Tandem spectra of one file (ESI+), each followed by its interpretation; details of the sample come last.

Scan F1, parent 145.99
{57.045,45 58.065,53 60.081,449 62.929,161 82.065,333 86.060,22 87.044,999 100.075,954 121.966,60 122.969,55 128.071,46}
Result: Likely inorganic or metal-containing ion. A better scan would help confirm this. Confidence 0.78. RT 11.2 min.

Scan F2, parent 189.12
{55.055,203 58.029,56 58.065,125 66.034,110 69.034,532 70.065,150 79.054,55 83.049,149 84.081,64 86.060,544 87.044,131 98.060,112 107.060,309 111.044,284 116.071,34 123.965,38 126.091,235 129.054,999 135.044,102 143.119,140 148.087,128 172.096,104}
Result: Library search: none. No formula scored well. RT 11.2 min.

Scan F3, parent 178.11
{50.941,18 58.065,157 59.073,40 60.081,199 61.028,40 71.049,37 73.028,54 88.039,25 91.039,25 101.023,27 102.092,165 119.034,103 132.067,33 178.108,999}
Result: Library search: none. No formula scored well. By mass alone: 102.092 C5H12NO+, 60.081 C3H10N+, 58.065 C3H8N+. RT 11.2 min.

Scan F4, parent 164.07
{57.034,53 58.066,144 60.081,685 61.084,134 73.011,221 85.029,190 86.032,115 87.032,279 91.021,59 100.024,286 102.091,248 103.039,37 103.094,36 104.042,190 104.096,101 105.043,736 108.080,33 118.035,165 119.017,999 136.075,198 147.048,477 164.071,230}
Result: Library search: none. No formula scored well. By mass alone: 102.091 C5H12NO+, 85.029 C4H5O2+, 60.081 C3H10N+, 58.066 C3H8N+, 57.034 C3H5O+. Often a marker: 85.029 (the acylcarnitine marker); isomers are possible. RT 11.2 min.

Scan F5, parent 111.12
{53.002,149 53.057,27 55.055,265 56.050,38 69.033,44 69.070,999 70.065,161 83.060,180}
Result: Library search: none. No formula scored well. RT 11.2 min.

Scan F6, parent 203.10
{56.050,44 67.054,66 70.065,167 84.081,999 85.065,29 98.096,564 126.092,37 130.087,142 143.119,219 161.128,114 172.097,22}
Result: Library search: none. No formula scored well. RT 11.2 min.

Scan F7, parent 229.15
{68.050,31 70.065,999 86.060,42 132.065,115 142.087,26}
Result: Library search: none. No formula scored well. By mass alone: 70.065 C4H8N+. Often a marker: 70.065 (proline immonium); isomers are possible. RT 11.2 min.

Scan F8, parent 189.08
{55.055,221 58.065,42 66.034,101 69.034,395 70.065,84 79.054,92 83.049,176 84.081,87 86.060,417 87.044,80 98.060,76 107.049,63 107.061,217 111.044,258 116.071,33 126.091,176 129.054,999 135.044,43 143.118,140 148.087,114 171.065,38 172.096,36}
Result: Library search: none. No formula scored well. By mass alone: 126.091 C7H12NO+, 98.060 C5H8NO+, 86.060 C4H8NO+, 84.081 C5H10N+, 83.049 C5H7O+, 79.054 C6H7+, 70.065 C4H8N+, 69.034 C4H5O+, 66.034 C4H4N+, 55.055 C4H7+. RT 11.2 min.

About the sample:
Species: Homo sapiens
MS platform: Q Exactive
Preparation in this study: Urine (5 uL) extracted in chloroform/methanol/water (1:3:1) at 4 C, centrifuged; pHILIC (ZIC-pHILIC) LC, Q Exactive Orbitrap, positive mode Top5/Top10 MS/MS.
Clinical group: resistant hypertension patients
Material: urine
Extract: chloroform/methanol/water (1:3:1)
Method: pHILIC, Q Exactive, positive mode MS/MS
Smoking: ExSmoker
Dataset: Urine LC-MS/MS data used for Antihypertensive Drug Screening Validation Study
